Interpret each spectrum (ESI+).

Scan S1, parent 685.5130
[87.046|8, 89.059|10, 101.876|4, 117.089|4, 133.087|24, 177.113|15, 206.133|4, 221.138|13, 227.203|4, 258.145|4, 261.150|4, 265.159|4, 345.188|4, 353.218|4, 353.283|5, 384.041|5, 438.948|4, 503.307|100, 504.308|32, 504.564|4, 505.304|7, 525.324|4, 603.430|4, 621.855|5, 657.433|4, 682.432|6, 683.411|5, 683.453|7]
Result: C35H73O12+; most likely C35H72O12 as [M+H]+. No structure assigned. Class: Organooxygen compounds. (p = 0.82). RT 412 s.
Annotated peaks: m/z 87.046 C4H7O2+ | m/z 89.059 C4H9O2+ | m/z 133.087 C6H13O3+ | m/z 177.113 C8H17O4+ | m/z 221.138 C10H21O5+ | m/z 261.150 C16H21O3+ | m/z 265.159 C19H21O+ | m/z 353.283 C25H37O+ | m/z 503.307 C22H47O12+
Ranked candidates for C35H72O12 [M+H]+: CCCCCCCCCCCCCOCCOCCOCCOCCOCCOCCOCCOCCOCCOCCOCCO: 13% | CCCCCCCCCCCC(C)OCCOCCOCCOCCOCCOCCOCCOCCOCCOCCOCCO (in silico): 8% | none of these: 79%

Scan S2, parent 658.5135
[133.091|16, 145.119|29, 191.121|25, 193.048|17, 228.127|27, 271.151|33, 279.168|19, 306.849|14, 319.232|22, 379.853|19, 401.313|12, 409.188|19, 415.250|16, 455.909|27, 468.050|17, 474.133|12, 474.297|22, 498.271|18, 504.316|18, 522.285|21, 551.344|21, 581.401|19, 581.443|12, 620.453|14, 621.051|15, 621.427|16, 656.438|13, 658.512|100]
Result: Tentative composition C33H72NO11+. A better scan would help confirm this. Some main peaks are unassigned, so the spectrum may be mixed. RT 415 s.

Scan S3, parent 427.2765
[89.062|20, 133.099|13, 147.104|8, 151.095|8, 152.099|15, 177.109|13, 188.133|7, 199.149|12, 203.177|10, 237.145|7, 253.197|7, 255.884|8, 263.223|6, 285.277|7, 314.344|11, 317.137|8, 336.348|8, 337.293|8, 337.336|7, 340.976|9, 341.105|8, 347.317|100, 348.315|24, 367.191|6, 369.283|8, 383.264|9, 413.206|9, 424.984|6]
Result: [M+H]+ of C20H42O7S; a weak lead is 2-[2-(2-tetradecoxyethoxy)ethoxy]ethyl hydrogen sulfate, CCCCCCCCCCCCCCOCCOCCOCCOS(=O)(=O)O or something close to it. Class: Organic sulfuric acids and derivatives. A better scan would help confirm this. (p = 0.51). RT 419 s.
Annotated peaks: m/z 133.099 C10H13+ | m/z 151.095 C6H15O4+ | m/z 263.223 C14H31O4+ | m/z 285.277 C18H37O2+ | m/z 347.317 C20H43O4+ (loss of SO3)
Ranked candidates for C20H42O7S [M+H]+: 2-[2-(2-tetradecoxyethoxy)ethoxy]ethyl hydrogen sulfate, CCCCCCCCCCCCCCOCCOCCOCCOS(=O)(=O)O: 51% | none of these: 49%

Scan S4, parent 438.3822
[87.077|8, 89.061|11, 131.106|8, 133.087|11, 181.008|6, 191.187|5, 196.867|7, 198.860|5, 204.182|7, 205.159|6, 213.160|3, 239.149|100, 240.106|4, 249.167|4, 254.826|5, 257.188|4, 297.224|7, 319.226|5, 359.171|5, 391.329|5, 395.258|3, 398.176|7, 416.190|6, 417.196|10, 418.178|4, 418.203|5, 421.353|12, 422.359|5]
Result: Tentative composition C23H52NO6+. This ion alone may not settle the call. (p = 0.75). RT 419 s.
Annotated peaks: m/z 131.106 C7H15O2+ | m/z 205.159 C14H21O+ | m/z 239.149 C10H23O6+ | m/z 421.353 C23H49O6+ (loss of NH3)

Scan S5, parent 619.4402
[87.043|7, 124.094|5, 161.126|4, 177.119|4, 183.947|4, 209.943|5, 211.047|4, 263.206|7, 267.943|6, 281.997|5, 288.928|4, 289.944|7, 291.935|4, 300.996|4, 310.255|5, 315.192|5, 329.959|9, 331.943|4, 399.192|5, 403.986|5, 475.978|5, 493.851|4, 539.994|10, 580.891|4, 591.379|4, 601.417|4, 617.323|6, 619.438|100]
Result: Tentative composition C31H64NaO10+. This ion alone may not settle the call. RT 416 s.

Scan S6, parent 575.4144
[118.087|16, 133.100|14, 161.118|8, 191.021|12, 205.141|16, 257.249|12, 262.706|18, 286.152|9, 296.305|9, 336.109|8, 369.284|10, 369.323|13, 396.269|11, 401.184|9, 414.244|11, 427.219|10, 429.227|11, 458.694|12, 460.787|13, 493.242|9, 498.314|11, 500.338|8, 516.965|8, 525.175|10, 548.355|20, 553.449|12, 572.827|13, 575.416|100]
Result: Tentative composition C29H60NaO9+. This ion alone may not settle the call. RT 418 s.

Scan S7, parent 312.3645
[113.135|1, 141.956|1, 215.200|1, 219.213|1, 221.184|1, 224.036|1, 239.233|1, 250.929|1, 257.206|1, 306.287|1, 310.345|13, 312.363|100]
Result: Tentative composition C21H46N+. A better scan would help confirm this. RT 410 s.

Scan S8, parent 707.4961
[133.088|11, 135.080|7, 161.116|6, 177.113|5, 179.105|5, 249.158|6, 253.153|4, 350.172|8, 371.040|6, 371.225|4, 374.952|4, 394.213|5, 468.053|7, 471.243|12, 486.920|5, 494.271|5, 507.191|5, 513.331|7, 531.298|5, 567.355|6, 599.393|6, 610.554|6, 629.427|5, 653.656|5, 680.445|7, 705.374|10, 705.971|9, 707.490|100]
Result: Tentative composition C35H72NaO12+. This ion alone may not settle the call. RT 418 s.

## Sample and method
Acquired on: maXis
Preparation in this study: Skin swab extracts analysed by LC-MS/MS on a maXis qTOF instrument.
Run type: pooled QC
Project: skin swabs
